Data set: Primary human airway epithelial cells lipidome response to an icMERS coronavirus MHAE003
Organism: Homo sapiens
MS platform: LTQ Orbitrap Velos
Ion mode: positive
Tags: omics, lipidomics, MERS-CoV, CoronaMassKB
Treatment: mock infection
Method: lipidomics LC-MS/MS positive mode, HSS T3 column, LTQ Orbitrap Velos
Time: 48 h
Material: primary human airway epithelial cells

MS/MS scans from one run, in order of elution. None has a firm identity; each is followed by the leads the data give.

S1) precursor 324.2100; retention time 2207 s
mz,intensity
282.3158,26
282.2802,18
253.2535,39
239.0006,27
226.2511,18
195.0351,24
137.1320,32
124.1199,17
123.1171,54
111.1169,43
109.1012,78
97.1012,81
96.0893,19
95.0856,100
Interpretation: Fragments with one fitting formula: 137.1320 C10H17+, 123.1171 C9H15+, 111.1169 C8H15+, 109.1012 C8H13+, 97.1012 C7H13+, 95.0856 C7H11+. Tentative formulas, best first: C17H30N3OS+ (55% of fragment height). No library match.

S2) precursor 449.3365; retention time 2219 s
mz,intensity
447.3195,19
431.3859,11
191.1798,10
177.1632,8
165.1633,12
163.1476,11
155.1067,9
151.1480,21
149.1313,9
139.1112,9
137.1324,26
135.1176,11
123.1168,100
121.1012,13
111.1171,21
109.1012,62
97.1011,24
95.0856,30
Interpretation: Tentative formulas, best first: C26H45N2O4+ (96% of fragment height). The first would be C26H44N2O4 as [M+H]+. Assuming C26H45N2O4+: fragment formulas: 191.1798 C14H23+, 177.1632 C13H21+, 165.1633 C12H21+, 163.1476 C12H19+, 155.1067 C9H15O2+, 151.1480 C11H19+, 149.1313 C11H17+, 139.1112 C9H15O+, 137.1324 C10H17+, 135.1176 C10H15+, 123.1168 C9H15+, 121.1012 C9H13+, 111.1171 C8H15+, 109.1012 C8H13+, 97.1011 C7H13+, 95.0856 C7H11+. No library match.

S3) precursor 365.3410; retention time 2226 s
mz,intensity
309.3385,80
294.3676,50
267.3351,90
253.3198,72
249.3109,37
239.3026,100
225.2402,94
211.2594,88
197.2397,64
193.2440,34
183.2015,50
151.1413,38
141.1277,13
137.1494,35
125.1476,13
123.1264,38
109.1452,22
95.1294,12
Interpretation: Composition C24H45O2+; not identified further. This scan alone may not settle the call. Much of the strong signal is not assigned to this ion.

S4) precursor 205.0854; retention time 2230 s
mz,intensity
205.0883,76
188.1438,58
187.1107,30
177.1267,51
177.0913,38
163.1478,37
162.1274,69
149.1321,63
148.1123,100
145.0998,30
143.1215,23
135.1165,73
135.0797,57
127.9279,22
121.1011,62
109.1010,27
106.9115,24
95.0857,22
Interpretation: Ion formula probably C12H13O3+. This scan alone may not settle the call.

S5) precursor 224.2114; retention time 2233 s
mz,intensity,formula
224.2144,77,C13H26N3+ (precursor)
207.1859,25,C13H23N2+ (NH3 lost)
206.1164,19,
182.1535,32,
181.1696,31,C11H21N2+ (C2H5N lost)
167.1540,100,C10H19N2+ (C3H7N lost)
166.9567,15,
165.0545,40,
164.1432,60,C11H18N+ (C2H8N2 lost)
164.1062,23,
153.1385,20,C9H17N2+ (C4H9N lost)
152.1434,19,C10H18N+ (C3H8N2 lost)
138.1277,21,C9H16N+ (C4H10N2 lost)
125.1072,47,C7H13N2+ (C6H13N lost)
124.1120,17,C8H14N+
110.0965,16,C7H12N+
100.1122,19,C6H14N+
98.0966,22,C6H12N+
Interpretation: Ion formula probably C13H26N3+. This spectrum alone may not be enough to confirm it. Estimated probability 0.79.

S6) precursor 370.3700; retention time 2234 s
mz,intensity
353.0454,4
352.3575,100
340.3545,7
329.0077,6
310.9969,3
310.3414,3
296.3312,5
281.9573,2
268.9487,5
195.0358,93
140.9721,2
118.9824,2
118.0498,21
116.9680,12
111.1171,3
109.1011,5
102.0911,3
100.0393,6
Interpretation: Fragments with one fitting formula: 118.0498 C4H8NO3+, 100.0393 C4H6NO2+. No confident formula. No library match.

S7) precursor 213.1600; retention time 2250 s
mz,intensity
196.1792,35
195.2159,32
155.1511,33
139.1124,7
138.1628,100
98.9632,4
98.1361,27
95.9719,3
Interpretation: Composition C11H21N2O2+; not identified further. This scan alone may not settle the call. Much of the strong signal is not assigned to this ion.

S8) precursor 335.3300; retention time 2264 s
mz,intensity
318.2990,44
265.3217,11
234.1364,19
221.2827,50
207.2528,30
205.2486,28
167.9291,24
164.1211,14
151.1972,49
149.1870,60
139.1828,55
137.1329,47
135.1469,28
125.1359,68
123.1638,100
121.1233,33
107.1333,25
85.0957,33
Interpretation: Composition C23H43O+; not identified further. This scan alone may not settle the call. Much of the strong signal is not assigned to this ion.
